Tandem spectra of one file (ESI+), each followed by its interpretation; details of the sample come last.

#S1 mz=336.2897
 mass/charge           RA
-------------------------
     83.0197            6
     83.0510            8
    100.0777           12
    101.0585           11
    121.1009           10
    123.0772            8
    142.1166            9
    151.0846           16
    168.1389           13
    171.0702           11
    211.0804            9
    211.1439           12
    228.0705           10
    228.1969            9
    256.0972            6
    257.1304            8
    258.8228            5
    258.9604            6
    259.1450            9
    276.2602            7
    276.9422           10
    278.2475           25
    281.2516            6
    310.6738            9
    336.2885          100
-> Composition C21H38NO2+; not identified further. Retention time: 5.3 min.

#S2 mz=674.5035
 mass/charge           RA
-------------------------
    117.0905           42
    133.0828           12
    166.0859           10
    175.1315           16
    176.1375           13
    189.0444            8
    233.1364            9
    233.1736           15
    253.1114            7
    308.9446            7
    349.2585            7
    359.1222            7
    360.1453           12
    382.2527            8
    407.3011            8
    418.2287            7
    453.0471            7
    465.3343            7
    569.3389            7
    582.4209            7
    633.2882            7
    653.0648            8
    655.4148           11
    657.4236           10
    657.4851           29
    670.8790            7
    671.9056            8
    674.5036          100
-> Best ion formula, uncertain: C33H72NO12+. A better scan would help confirm this. Retention time: 5.3 min.

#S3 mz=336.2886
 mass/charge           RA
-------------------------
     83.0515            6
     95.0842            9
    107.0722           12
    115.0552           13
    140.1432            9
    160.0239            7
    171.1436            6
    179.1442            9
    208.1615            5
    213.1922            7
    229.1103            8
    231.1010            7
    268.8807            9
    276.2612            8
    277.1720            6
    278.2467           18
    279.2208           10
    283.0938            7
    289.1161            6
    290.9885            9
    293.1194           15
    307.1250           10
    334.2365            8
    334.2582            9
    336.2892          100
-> Best ion formula, uncertain: C21H38NO2+. Retention time: 5.3 min.

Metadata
Species: Homo sapiens
MS platform: maXis impact HD
Method: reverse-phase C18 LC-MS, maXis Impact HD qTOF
Material: stool (fecal swab)
Extract: 90% ethanol-water
Project: American Gut Phase 1 - Metabolomics
